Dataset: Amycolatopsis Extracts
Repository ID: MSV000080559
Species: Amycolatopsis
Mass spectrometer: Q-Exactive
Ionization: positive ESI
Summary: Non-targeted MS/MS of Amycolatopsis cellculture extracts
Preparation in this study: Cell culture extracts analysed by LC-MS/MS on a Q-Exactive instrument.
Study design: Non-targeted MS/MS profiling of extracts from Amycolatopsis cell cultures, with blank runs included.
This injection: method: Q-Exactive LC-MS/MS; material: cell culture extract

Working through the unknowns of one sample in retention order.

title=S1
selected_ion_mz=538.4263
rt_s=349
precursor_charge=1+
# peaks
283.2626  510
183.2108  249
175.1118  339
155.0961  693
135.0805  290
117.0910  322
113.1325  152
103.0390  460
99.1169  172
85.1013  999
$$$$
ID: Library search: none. No formula scored well. Small ions: 113.1325 C8H17+, 103.0390 C4H7O3+, 99.1169 C7H15+, 85.1013 C6H13+.

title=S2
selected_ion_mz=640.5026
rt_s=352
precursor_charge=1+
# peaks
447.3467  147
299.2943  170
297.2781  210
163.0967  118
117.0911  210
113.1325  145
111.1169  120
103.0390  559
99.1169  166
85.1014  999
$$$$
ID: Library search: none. No formula scored well. Small ions: 113.1325 C8H17+, 111.1169 C8H15+, 103.0390 C4H7O3+, 99.1169 C7H15+, 85.1014 C6H13+.

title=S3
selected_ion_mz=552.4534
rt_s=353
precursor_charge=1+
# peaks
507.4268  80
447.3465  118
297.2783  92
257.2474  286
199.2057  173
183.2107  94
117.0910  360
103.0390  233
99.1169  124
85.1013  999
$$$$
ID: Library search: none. No formula scored well. Small ions: 103.0390 C4H7O3+, 99.1169 C7H15+, 85.1013 C6H13+.

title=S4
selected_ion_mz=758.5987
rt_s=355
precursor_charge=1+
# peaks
758.5986  59 (C39H84NO12+ precursor)
447.3469  93
257.2473  360 (C16H33O2+)
199.2056  182 (C13H27O+)
141.1638  77 (C10H21+)
133.0859  92 (C6H13O3+)
117.0910  276 (C6H13O2+)
99.1168  94 (C7H15+)
89.0598  201 (C4H9O2+)
85.1013  999 (C6H13+)
$$$$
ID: Tentatively CCCCCCCCCCCCCCCCCOCCOCCOCCOCCOCCOCCOCCOCCOCCOCCOCCO or a related isomer (C39H80O12, [M+NH4]+). Class: Organooxygen compounds. This scan alone may not settle the call.

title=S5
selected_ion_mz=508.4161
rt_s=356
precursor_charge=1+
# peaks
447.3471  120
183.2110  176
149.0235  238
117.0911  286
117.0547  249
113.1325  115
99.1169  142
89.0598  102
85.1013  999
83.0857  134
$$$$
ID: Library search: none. Candidate ion formulas, none certain: C34H54NO2+ (score 0.57, explains 76%). If C34H54NO2+: assigned ions: 183.2110 C13H27+, 117.0911 C6H13O2+, 113.1325 C8H17+, 99.1169 C7H15+, 85.1013 C6H13+, 83.0857 C6H11+.

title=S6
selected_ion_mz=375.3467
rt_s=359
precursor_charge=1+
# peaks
151.0966  318 (C6H15O4+)
133.0860  175
117.0910  186 (C6H13O2+)
111.1170  47 (C8H15+)
107.0703  56 (C4H11O3+)
99.1169  104 (C7H15+)
97.1013  90 (C7H13+)
89.0598  839
85.1013  999 (C6H13+)
83.0857  78 (C6H11+)
$$$$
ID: Tentatively 2-[2-(2-hexadecoxyethoxy)ethoxy]ethanol, CCCCCCCCCCCCCCCCOCCOCCOCCO or a related isomer (C22H46O4, [M+H]+). Class: Organooxygen compounds.
Candidates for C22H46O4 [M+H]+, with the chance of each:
- 2-[2-(2-hexadecoxyethoxy)ethoxy]ethanol, CCCCCCCCCCCCCCCCOCCOCCOCCO (0.68)
- none of these (0.32)

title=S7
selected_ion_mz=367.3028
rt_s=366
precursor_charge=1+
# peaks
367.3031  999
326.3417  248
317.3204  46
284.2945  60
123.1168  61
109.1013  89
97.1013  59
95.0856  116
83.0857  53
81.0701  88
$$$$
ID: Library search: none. No formula scored well. Small ions: 123.1168 C9H15+, 109.1013 C8H13+, 97.1013 C7H13+, 95.0856 C7H11+, 83.0857 C6H11+, 81.0701 C6H9+.

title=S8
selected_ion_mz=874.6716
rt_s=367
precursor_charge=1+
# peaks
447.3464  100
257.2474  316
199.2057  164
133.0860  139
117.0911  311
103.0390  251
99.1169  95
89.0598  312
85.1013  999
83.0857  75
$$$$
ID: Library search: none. No formula scored well. Small ions: 103.0390 C4H7O3+, 99.1169 C7H15+, 89.0598 C4H9O2+, 85.1013 C6H13+, 83.0857 C6H11+. Commonly read as 89.0598 (polyethylene glycol unit), though other structures fit.
